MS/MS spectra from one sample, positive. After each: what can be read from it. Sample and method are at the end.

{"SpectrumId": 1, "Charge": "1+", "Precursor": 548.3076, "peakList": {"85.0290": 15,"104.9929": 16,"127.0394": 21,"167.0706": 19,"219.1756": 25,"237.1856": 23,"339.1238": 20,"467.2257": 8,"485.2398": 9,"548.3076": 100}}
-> Tentative composition C26H46NO11+. Likely class: Prenol lipids. Estimated probability 0.75. Eluted at 821 s.
Assigned peaks: 85.0290 C4H5O2+; 127.0394 C6H7O3+; 167.0706 C9H11O3+; 219.1756 C15H23O+; 237.1856 C15H25O2+; 485.2398 C24H37O10+ (loss of C2H9NO); 548.3076 precursor

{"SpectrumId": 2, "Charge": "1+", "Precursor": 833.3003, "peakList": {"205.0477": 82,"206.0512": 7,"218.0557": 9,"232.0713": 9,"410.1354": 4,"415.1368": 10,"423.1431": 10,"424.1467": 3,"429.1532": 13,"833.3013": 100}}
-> [M+Na]+ of C42H50O16; a weak lead is COc1cc(C(O)C(CO)Oc2c(OC)cc(C(O)C(CO)Oc3c(OC)cc(C4Oc5c(OC)cc(C=CCO)cc5C4CO)cc3OC)cc2OC)ccc1O or something close to it. Estimated probability 0.51. Eluted at 821 s.
Structure candidates for C42H50O16 [M+Na]+, most likely first: COc1cc(C(O)C(CO)Oc2c(OC)cc(C(O)C(CO)Oc3c(OC)cc(C4Oc5c(OC)cc(C=CCO)cc5C4CO)cc3OC)cc2OC)ccc1O (0.32); COc1cc(C(O)C(CO)Oc2c(OC)cc(C3OCC4C(c5cc(OC)c(OC(CO)C(O)c6ccc(O)c(OC)c6)c(OC)c5)OCC34)cc2OC)ccc1O (0.05); Phyllostadimer A, COc1cc(C(O)C2COC(c3cc(OC)c(O)c(OC)c3)C(C3COC(C(O)c4ccc(O)c(OC)c4)COC3c3cc(OC)c(O)c(OC)c3)CO2)ccc1O (0.04); COc1cc(C(O)C(CO)Oc2c(OC)cc(C3OCC4C(c5cc(OC)c(OC(CO)C(O)c6cccc(O)c6OC)c(OC)c5)OCC34)cc2OC)ccc1O (0.04); other (0.55)
Assigned peaks: 205.0477 C9H10NaO4+; 218.0557 C10H11NaO4+•; 232.0713 C11H13NaO4+•; 423.1431 C22H24NaO7+; 429.1532 C21H26NaO8+; 833.3013 precursor

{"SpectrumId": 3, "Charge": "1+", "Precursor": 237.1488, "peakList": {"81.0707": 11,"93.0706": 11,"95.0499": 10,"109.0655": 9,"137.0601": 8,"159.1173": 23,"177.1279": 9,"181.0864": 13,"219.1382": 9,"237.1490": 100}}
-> Ion C14H21O3+, likely [M+H]+ of C14H20O3; structure open. Estimated probability 0.87. Eluted at 820 s.
Assigned peaks: 81.0707 C6H9+; 93.0706 C7H9+; 95.0499 C6H7O+; 109.0655 C7H9O+; 137.0601 C8H9O2+; 159.1173 C12H15+ (loss of C2H6O3); 177.1279 C12H17O+ (loss of C2H4O2); 181.0864 C10H13O3+ (loss of C4H8); 219.1382 C14H19O2+ (loss of H2O); 237.1490 precursor

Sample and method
Sample origin: Cyrtopodium glutiniferum
Mass spectrometer: Q Exactive Plus
Preparation in this study: Orchid extracts analysed on a Q Exactive Plus mass spectrometer.
Title: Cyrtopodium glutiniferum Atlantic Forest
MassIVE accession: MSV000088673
